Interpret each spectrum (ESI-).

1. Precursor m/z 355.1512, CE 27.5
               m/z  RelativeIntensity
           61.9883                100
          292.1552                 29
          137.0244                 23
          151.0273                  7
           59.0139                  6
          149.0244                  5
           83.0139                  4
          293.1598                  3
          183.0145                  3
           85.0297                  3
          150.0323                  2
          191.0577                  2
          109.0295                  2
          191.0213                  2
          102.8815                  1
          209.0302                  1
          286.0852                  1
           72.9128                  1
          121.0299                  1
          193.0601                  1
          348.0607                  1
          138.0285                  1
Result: Best ion formula, uncertain: C16H23N2O7-.
Assigned peaks: m/z 149.0244 C8H5O3-; m/z 137.0244 C7H5O3-; m/z 59.0139 C2H3O2-

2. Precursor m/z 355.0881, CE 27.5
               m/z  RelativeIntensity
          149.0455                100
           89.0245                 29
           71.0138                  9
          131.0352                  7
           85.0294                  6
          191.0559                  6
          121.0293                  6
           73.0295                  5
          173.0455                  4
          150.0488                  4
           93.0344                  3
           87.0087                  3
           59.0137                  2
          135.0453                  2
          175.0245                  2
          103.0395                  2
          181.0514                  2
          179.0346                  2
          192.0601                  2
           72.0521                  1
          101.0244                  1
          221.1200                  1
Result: Fragments with one fitting formula: 131.0352 C5H7O4-, 89.0245 C3H5O3-, 85.0294 C4H5O2-, 73.0295 C3H5O2-, 71.0138 C3H3O2-. No formula scored well. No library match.

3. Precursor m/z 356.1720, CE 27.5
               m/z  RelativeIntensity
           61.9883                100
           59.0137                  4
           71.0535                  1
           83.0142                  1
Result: Best ion formula, uncertain: C17H26NO7-.

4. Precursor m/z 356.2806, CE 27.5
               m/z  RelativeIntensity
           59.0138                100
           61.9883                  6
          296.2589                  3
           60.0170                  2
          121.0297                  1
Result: Ion C20H38NO4-, likely [M-H]- of C20H39NO4; structure open.
Assigned peaks: m/z 59.0138 C2H3O2-

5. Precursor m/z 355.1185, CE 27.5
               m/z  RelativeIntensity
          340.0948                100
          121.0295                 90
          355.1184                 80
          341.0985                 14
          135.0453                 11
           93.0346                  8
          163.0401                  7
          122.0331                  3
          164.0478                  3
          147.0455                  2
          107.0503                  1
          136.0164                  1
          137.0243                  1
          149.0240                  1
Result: Ion C20H19O6-, likely [M-H]- of C20H20O6; structure open.

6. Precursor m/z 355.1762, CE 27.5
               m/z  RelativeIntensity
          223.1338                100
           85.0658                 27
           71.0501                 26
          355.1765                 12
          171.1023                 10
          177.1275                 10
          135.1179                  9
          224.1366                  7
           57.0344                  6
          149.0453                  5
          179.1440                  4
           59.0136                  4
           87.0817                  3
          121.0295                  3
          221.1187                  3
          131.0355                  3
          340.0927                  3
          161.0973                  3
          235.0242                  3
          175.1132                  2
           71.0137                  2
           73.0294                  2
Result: Best ion formula, uncertain: C18H27O7-.
Assigned peaks: m/z 355.1765 C18H27O7- (precursor); m/z 223.1338 C13H19O3- (C5H8O4 lost); m/z 179.1440 C12H19O- (C6H8O6 lost); m/z 171.1023 C9H15O3- (C9H12O4 lost); m/z 149.0453 C5H9O5-; m/z 135.1179 C10H15-; m/z 85.0658 C5H9O-; m/z 71.0501 C4H7O-; m/z 57.0344 C3H5O-

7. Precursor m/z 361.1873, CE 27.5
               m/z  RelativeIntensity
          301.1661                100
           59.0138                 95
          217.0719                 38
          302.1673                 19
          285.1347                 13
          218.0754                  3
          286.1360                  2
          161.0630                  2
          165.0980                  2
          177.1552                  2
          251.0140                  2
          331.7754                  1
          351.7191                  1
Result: Losses from the precursor: C2H4O2 to 301.1661. Fragments with one fitting formula: 59.0138 C2H3O2-. No formula scored well. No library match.

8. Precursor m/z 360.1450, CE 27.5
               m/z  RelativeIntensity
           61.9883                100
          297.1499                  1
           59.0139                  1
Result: Composition C19H22NO6-; not identified further.

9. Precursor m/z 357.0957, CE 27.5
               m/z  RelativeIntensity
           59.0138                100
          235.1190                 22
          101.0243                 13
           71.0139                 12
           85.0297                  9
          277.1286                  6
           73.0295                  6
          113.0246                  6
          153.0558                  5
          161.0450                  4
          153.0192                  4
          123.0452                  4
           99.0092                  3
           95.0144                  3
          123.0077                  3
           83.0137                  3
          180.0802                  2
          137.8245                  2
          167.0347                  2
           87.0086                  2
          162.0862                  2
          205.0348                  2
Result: Fragments with one fitting formula: 113.0246 C5H5O3-, 101.0243 C4H5O3-, 85.0297 C4H5O2-, 73.0295 C3H5O2-, 71.0139 C3H3O2-, 59.0138 C2H3O2-. No formula scored well. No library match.

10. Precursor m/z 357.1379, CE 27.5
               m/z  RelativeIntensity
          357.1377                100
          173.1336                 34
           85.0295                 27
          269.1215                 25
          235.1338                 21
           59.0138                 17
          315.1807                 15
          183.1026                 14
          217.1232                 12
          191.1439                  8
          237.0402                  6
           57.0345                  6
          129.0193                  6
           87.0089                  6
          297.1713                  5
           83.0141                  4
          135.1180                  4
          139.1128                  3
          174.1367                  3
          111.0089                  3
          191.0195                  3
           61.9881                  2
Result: Candidate ion formulas, none certain: C17H25O6S- (84% of fragment height). If right, neutral C17H26O6S, [M-H]-. Assuming C17H25O6S-: fragments: 297.1713 C16H25O5-, 269.1215 C14H21O3S-, 237.0402 C11H9O6-, 235.1338 C14H19O3-, 217.1232 C14H17O2-, 191.1439 C13H19O-, 183.1026 C10H15O3-, 173.1336 C13H17-, 139.1128 C9H15O-, 135.1180 C10H15-, 129.0193 C5H5O4-, 111.0089 C5H3O3-, 87.0089 C3H3O3-, 85.0295 C4H5O2-, 83.0141 C4H3O2-, 59.0138 C2H3O2-, 57.0345 C3H5O-. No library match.

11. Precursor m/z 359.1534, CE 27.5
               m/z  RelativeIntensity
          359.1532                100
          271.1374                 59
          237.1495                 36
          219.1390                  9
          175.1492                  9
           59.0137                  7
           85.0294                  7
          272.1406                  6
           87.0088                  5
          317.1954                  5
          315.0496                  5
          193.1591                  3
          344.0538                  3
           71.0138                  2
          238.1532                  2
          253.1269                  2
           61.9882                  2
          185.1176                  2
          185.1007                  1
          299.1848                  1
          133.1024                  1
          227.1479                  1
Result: Fragments with one fitting formula: 87.0088 C3H3O3-, 85.0294 C4H5O2-, 59.0137 C2H3O2-. Candidate ion formulas, none certain: C17H27O6S- (68% of fragment height). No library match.

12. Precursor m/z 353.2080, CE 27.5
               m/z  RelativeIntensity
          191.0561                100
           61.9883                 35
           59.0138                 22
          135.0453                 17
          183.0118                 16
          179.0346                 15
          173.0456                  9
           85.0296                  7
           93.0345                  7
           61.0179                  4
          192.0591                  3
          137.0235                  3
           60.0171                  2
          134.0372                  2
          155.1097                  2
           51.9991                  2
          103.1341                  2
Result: Fragments with one fitting formula: 93.0345 C6H5O-, 85.0296 C4H5O2-, 59.0138 C2H3O2-. No formula scored well. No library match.

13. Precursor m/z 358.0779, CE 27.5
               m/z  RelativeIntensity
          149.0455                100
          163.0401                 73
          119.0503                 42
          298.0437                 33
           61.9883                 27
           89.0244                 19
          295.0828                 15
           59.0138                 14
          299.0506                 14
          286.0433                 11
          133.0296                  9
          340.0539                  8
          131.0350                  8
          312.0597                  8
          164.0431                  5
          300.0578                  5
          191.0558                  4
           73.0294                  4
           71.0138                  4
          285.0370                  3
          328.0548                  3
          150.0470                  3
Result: Best ion formula, uncertain: C14H16NO10-.
Assigned peaks: m/z 191.0558 C7H11O6- (C7H5NO4 lost); m/z 163.0401 C9H7O3- (C5H9NO7 lost); m/z 149.0455 C5H9O5-; m/z 133.0296 C8H5O2-; m/z 131.0350 C5H7O4-; m/z 119.0503 C8H7O-; m/z 89.0244 C3H5O3-; m/z 73.0294 C3H5O2-; m/z 59.0138 C2H3O2-

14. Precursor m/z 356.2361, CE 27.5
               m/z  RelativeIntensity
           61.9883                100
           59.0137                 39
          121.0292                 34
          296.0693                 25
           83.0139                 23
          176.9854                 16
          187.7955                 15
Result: Fragments with one fitting formula: 83.0139 C4H3O2-, 59.0137 C2H3O2-. Candidate ion formulas, none certain: C19H35NO3P- (68% of fragment height). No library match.

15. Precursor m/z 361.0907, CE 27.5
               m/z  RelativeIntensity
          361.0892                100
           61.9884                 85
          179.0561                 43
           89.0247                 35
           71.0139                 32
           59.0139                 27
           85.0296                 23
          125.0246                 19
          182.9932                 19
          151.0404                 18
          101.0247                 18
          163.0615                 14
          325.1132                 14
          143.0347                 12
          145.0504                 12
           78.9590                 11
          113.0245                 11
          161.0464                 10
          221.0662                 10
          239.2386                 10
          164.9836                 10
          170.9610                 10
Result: Fragments with one fitting formula: 163.0615 C6H11O5-, 161.0464 C6H9O5-, 125.0246 C6H5O3-, 113.0245 C5H5O3-, 101.0247 C4H5O3-, 89.0247 C3H5O3-, 85.0296 C4H5O2-, 71.0139 C3H3O2-, 59.0139 C2H3O2-. No formula scored well. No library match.

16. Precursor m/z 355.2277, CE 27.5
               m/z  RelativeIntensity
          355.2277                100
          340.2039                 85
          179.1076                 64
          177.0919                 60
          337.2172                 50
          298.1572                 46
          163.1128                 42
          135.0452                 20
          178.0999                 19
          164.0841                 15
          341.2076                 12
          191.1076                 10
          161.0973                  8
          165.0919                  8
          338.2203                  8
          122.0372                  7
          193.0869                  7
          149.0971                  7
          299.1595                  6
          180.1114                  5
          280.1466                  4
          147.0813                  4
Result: Ion C23H31O3-, likely [M-H]- of C23H32O3; structure open.
Assigned peaks: m/z 355.2277 C23H31O3- (precursor); m/z 337.2172 C23H29O2- (H2O lost); m/z 298.1572 C19H22O3-•; m/z 193.0869 C11H13O3- (C12H18 lost); m/z 191.1076 C12H15O2- (C11H16O lost); m/z 179.1076 C11H15O2- (C12H16O lost); m/z 178.0999 C11H14O2-•; m/z 177.0919 C11H13O2- (C12H18O lost); m/z 165.0919 C10H13O2- (C13H18O lost); m/z 164.0841 C10H12O2-•; m/z 163.1128 C11H15O- (C12H16O2 lost); m/z 161.0973 C11H13O- (C12H18O2 lost); m/z 149.0971 C10H13O-; m/z 147.0813 C10H11O-; m/z 135.0452 C8H7O2-

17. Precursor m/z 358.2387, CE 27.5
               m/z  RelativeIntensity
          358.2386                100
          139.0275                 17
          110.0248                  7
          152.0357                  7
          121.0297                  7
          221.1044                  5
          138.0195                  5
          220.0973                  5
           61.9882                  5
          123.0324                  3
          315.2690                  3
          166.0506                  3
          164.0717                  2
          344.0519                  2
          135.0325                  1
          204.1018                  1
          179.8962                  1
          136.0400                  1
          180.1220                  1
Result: Candidate ion formulas, none certain: C22H32NO3- (60% of fragment height). Assuming C22H32NO3-: main product ions: 166.0506 C8H8NO3-, 164.0717 C9H10NO2-, 152.0357 C7H6NO3-, 138.0195 C6H4NO3-, 136.0400 C7H6NO2-, 121.0297 C7H5O2-, 110.0248 C5H4NO2-. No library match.

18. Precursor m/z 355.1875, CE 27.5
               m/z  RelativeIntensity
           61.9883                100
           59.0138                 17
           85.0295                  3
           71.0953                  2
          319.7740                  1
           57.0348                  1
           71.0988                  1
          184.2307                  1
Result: Best ion formula, uncertain: C17H27N2O6-.
Assigned peaks: m/z 59.0138 C2H3O2-

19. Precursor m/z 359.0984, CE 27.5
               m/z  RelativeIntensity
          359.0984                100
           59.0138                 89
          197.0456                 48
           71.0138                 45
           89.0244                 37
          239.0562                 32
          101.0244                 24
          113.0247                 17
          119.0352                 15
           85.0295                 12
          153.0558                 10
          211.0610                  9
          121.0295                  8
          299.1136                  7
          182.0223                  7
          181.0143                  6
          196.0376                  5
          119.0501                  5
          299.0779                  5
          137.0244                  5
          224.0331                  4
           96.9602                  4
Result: Tentatively COc1cc(C(=O)OCC2OC(O)C(O)C(O)C2O)cc(OC)c1O or a related isomer (C15H20O10, [M-H]-). Class: Tannins.
Chance of each structure for C15H20O10 [M-H]-: COc1cc(C(=O)OCC2OC(O)C(O)C(O)C2O)cc(OC)c1O (0.64); other (0.36)
Assigned peaks: m/z 359.0984 C15H19O10- (precursor); m/z 299.0779 C13H15O8- (C2H4O2 lost); m/z 239.0562 C11H11O6- (C4H8O4 lost); m/z 211.0610 C10H11O5- (C5H8O5 lost); m/z 197.0456 C9H9O5- (C6H10O5 lost); m/z 181.0143 C8H5O5- (C7H14O5 lost); m/z 153.0558 C8H9O3-; m/z 137.0244 C7H5O3-; m/z 121.0295 C7H5O2-; m/z 119.0501 C8H7O-; m/z 119.0352 C4H7O4-; m/z 113.0247 C5H5O3-; m/z 101.0244 C4H5O3-; m/z 89.0244 C3H5O3-; m/z 85.0295 C4H5O2-; m/z 71.0138 C3H3O2-; m/z 59.0138 C2H3O2-

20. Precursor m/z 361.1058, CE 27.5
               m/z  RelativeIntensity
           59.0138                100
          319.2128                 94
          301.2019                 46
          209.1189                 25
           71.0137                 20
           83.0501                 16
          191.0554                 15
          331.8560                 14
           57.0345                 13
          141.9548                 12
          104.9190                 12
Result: Fragments with one fitting formula: 83.0501 C5H7O-, 71.0137 C3H3O2-, 59.0138 C2H3O2-, 57.0345 C3H5O-. No formula scored well. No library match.

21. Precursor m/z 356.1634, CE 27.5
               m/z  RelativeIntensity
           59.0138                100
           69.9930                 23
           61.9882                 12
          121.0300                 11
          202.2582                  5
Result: Fragments with one fitting formula: 59.0138 C2H3O2-. Candidate ion formulas, none certain: C17H27NO5P- (70% of fragment height). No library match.

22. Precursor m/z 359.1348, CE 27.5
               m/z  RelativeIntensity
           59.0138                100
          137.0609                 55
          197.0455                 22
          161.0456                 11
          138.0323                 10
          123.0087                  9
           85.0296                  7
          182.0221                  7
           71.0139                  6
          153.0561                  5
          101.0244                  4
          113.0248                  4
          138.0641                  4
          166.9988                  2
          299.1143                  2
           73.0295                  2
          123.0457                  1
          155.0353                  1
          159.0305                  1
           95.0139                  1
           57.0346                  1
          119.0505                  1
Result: Tentatively OCCc1ccc(OC2OC(CO)C(O)C(O)C2O)cc1 or a related isomer (C14H20O7, [M+CH3COO]-).
Chance of each structure for C14H20O7 [M+CH3COO]-: OCCc1ccc(OC2OC(CO)C(O)C(O)C2O)cc1 (0.66); other (0.34)
Assigned peaks: m/z 197.0455 C9H9O5- (C7H14O4 lost); m/z 161.0456 C6H9O5- (C10H14O4 lost); m/z 153.0561 C8H9O3-; m/z 137.0609 C8H9O2-; m/z 113.0248 C5H5O3-; m/z 101.0244 C4H5O3-; m/z 85.0296 C4H5O2-; m/z 71.0139 C3H3O2-; m/z 59.0138 C2H3O2-

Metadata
Species named by the depositors: Zanthoxylum armatum
Instrument: Q Exactive
Project: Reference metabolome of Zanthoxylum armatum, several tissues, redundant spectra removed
